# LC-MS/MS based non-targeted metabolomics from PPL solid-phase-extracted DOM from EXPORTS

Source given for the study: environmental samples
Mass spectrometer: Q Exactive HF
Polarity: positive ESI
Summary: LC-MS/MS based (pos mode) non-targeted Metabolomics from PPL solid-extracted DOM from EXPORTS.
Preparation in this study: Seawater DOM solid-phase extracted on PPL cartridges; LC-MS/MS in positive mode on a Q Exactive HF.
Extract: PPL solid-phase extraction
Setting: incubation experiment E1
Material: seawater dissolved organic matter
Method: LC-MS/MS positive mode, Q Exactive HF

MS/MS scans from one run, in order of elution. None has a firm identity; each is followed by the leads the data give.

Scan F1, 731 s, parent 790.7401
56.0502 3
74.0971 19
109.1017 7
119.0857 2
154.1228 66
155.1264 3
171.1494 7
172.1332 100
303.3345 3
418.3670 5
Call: Low-mass fragments fit 171.1494 C9H19N2O+, 154.1228 C9H16NO+, 109.1017 C8H13+, 74.0971 C4H12N+.

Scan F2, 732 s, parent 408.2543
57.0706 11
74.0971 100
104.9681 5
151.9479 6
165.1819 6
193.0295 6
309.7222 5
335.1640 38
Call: Low-mass fragments fit 74.0971 C4H12N+, 57.0706 C4H9+.

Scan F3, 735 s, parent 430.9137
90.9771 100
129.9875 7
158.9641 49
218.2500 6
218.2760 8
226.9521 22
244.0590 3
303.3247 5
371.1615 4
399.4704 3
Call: Likely salt cluster ion: C6H6O12Na7+. Confidence 0.84.

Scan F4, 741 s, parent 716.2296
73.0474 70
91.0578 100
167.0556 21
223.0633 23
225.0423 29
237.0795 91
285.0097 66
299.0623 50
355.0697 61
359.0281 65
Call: Likely siloxane background ion. Confidence 0.95.

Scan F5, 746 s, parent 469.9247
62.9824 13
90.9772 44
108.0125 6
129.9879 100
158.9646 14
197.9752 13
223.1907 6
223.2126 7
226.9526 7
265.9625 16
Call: Likely inorganic or metal-containing ion. Confidence 0.80.

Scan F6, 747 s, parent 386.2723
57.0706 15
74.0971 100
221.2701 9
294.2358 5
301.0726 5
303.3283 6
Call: Tentative formulas, best first: C21H40NO3S+, score 0.57. Top candidate: [M+H]+ of C21H39NO3S. Assuming C21H40NO3S+: peaks explained: 74.0971 C4H12N+, 57.0706 C4H9+.

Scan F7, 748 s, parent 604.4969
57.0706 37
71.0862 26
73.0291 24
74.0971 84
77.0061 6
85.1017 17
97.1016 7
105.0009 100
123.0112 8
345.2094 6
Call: Tentative composition C34H70NO5S+. Confidence 0.64.
Peak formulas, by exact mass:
- 123.0112 = C3H7O3S+
- 105.0009 = C3H5O2S+
- 97.1016 = C7H13+
- 85.1017 = C6H13+
- 77.0061 = C2H5OS+
- 73.0291 = C3H5O2+
- 71.0862 = C5H11+
- 57.0706 = C4H9+

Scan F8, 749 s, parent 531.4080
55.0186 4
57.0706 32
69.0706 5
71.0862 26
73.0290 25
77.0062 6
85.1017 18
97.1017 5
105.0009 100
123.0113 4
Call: Likely CCCCCCCCCCCCOC(=O)CCSCCC(=O)OCCCCCCC(O)CCCCC or a close isomer (C30H58O5S, [M+H]+). Class: Carboxylic acids and derivatives. Confidence 0.87.
Peak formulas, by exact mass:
- 123.0113 = C3H7O3S+
- 105.0009 = C3H5O2S+
- 97.1017 = C7H13+
- 85.1017 = C6H13+
- 77.0062 = C2H5OS+
- 73.0290 = C3H5O2+
- 71.0862 = C5H11+
- 69.0706 = C5H9+
- 57.0706 = C4H9+
- 55.0186 = C3H3O+
Structure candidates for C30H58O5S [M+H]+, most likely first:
- Didodecyl 3,3'-sulphinylbispropionate, CCCCCCCCCCCCOC(=O)CC[S+]([O-])CCC(=O)OCCCCCCCCCCCC: 0.30
- CCCCCCCCCCCCOC(=O)CCSCCC(=O)OCCCCCCC(O)CCCCC: 0.05
- CCCCCCCCCCCCOC(=O)CCSCC(O)C(=O)OCCCCCCCCCCCC: 0.04
- CC(C)CCCCCCCCCOC(=O)CC[S+]([O-])CCC(=O)OCCCCCCCCCC(C)C (in silico): 0.03
- CCCCCCCCCCCCOC(=O)CCSCCC(=O)OCCCCCCCCCCCCO (in silico): 0.03
- other: 0.55

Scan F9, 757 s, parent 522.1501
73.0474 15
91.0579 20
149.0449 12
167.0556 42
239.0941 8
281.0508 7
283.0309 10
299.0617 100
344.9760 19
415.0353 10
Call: Likely siloxane background ion. Confidence 0.95.

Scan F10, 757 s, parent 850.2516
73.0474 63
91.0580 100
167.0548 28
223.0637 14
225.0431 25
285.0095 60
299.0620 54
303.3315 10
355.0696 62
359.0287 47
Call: Likely siloxane background ion. Confidence 0.95.

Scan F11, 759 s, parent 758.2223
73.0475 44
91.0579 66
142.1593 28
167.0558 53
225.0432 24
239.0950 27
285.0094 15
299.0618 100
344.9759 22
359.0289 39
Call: Likely siloxane background ion. Confidence 0.95.

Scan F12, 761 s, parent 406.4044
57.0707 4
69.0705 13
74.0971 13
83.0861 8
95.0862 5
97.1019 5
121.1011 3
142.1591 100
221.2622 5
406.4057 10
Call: Ion formula C27H52NO+; adduct and structure open. Confidence 0.97.
Peak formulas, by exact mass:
- 406.4057 = C27H52NO+ (precursor)
- 142.1591 = C9H20N+
- 97.1019 = C7H13+
- 95.0862 = C7H11+
- 83.0861 = C6H11+
- 74.0971 = C4H12N+
- 69.0705 = C5H9+
- 57.0707 = C4H9+
Structure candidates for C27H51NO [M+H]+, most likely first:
- N-nonyloctadeca-9,12-dienamide, CCCCCC=CCC=CCCCCCCCC(=O)NCCCCCCCCC: 0.11
- other: 0.89

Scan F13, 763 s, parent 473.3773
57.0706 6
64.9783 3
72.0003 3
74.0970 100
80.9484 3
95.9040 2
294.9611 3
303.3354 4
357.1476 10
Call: Tentative formulas, best first: C26H53N2O3S+, score 0.14. Low-mass fragments fit 74.0970 C4H12N+.

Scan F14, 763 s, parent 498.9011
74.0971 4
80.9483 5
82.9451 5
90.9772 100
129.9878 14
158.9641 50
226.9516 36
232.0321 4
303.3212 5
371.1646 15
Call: Likely salt cluster ion: C7H3O10F6Na6+. Confidence 0.96.

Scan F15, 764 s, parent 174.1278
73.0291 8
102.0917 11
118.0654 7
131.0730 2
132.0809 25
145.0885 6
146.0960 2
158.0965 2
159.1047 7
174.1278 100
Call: Likely 2,2,4-Trimethyl-1,2-dihydroquinoline, CC1=CC(C)(C)Nc2ccccc21 (C12H15N, [M+H]+). Confidence 0.76.
Peak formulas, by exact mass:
- 174.1278 = C12H16N+ (precursor)
- 159.1047 = C11H13N+•
- 158.0965 = C11H12N+ (CH4 lost)
- 146.0960 = C10H12N+ (C2H4 lost)
- 145.0885 = C10H11N+•
- 132.0809 = C9H10N+ (C3H6 lost)
- 118.0654 = C8H8N+ (C4H8 lost)
Structure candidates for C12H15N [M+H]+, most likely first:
- 2,2,4-Trimethyl-1,2-dihydroquinoline, CC1=CC(C)(C)Nc2ccccc21: 0.76
- other: 0.24

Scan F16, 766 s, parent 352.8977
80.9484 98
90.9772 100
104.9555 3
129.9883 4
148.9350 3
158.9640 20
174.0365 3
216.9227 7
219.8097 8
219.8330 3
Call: Likely inorganic or metal-containing ion. Confidence 0.80.

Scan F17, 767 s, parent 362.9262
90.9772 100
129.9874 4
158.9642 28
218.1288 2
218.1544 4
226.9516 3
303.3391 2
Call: Likely salt cluster ion: C5H5O10Na6+. Confidence 0.94.

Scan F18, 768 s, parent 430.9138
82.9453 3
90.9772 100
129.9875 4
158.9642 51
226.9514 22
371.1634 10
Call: Likely salt cluster ion: C6H6O12Na7+. Confidence 0.84.

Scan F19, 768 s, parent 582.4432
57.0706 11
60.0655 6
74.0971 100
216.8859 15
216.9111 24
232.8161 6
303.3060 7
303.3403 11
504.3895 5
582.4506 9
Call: Low-mass fragments fit 74.0971 C4H12N+, 57.0706 C4H9+.

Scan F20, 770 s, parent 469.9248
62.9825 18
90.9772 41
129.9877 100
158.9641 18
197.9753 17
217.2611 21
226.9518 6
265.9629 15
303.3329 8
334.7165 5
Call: Likely inorganic or metal-containing ion. Confidence 0.80.

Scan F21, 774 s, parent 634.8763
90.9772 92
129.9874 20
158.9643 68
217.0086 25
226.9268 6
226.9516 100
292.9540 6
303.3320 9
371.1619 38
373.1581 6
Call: Likely inorganic or metal-containing ion. Confidence 0.80.

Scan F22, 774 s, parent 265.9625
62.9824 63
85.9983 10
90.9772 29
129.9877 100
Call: Likely inorganic or metal-containing ion. Confidence 0.80.

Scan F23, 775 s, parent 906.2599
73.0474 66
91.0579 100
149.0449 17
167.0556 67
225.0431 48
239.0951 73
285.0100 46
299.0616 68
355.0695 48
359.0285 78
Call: Likely siloxane background ion. Confidence 0.95.

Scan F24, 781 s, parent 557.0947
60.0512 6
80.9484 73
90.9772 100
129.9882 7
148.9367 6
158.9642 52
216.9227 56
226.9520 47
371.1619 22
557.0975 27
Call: Likely inorganic or metal-containing ion. Confidence 0.80.

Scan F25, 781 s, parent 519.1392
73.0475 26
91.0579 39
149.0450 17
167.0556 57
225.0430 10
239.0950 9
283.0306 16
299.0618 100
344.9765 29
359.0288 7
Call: Likely siloxane background ion. Confidence 0.95.

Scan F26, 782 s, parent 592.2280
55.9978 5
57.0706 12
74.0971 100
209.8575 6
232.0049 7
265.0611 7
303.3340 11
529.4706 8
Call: Low-mass fragments fit 74.0971 C4H12N+, 57.0706 C4H9+.

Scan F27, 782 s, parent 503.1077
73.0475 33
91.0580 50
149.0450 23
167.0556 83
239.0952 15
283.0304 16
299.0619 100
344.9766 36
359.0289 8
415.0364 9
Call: Likely siloxane background ion. Confidence 0.95.

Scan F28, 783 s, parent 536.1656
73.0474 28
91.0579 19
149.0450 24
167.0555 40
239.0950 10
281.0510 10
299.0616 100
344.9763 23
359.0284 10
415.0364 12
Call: Likely siloxane background ion. Confidence 0.95.

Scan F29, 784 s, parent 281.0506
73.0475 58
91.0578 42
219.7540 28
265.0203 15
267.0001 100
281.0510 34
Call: Likely siloxane background ion. Confidence 0.95.

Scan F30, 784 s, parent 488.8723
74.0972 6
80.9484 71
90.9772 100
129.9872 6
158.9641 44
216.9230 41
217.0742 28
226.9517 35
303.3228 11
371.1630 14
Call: Likely inorganic or metal-containing ion. Confidence 0.80.

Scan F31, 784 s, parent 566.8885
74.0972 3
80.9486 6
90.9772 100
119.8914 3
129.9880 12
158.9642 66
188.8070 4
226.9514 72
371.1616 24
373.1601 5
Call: Likely inorganic or metal-containing ion. Confidence 0.80.

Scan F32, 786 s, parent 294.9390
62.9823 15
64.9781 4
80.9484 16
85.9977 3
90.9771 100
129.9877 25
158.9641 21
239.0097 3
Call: Likely inorganic or metal-containing ion. Confidence 0.80.

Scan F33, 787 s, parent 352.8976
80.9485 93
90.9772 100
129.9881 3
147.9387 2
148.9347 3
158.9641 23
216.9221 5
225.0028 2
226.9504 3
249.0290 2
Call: Likely inorganic or metal-containing ion. Confidence 0.80.

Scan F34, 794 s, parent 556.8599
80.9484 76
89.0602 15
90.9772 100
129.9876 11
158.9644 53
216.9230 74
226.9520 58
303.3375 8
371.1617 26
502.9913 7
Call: Likely inorganic or metal-containing ion. Confidence 0.80.
